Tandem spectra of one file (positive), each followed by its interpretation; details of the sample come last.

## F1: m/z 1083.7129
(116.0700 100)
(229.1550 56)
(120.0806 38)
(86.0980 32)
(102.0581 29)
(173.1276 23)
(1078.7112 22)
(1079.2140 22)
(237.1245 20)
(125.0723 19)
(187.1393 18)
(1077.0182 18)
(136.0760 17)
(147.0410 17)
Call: Fragments with one fitting formula: 136.0760 C8H10NO+, 120.0806 C8H10N+, 116.0700 C5H10NO2+. Often a marker: 136.0760 (tyrosine immonium), 120.0806 (phenylalanine immonium); isomers are possible. It comes off at 399 s.

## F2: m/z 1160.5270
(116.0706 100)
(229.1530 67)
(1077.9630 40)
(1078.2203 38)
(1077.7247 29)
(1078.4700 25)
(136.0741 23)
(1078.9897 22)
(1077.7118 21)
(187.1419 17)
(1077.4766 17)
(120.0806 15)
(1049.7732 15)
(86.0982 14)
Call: Fragments with one fitting formula: 120.0806 C8H10N+, 116.0706 C5H10NO2+. Often a marker: 120.0806 (phenylalanine immonium); isomers are possible. It comes off at 398 s.

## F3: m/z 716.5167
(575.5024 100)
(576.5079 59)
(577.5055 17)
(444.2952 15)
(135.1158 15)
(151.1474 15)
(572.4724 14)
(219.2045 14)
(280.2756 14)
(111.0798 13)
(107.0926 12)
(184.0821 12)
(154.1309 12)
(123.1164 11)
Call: Probably PE 34:2, C39H74NO8P, as [M+H]+. It comes off at 760 s.
Peaks:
- 111.0798 = C7H11O+
- 123.1164 = C9H15+
- 135.1158 = C10H15+
- 151.1474 = C11H19+
- 575.5024 = C37H67O4+ loss of C2H8NO4P
- 576.5079 = C33H71NO4P+ loss of C6H4O4

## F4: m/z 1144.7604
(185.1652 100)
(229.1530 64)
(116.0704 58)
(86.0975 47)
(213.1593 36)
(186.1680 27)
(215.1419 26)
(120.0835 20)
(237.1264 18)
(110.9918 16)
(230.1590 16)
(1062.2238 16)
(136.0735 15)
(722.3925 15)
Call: Fragments with one fitting formula: 116.0704 C5H10NO2+. It comes off at 434 s.

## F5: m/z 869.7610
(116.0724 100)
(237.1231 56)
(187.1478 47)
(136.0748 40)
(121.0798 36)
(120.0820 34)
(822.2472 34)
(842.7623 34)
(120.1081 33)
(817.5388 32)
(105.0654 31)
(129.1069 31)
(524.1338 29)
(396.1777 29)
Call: Fragments with one fitting formula: 105.0654 C3H9N2O2+. It comes off at 404 s.

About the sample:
Sample origin: Solanum tuberosum
Acquired on: maXis Impact
Study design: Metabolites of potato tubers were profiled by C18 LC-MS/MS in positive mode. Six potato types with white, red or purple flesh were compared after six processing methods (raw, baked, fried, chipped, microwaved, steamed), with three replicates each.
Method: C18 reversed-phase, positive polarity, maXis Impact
Strain: All Blue
Flesh color: Purple
Material: potato tuber
Treatment: raw (unprocessed)
Project: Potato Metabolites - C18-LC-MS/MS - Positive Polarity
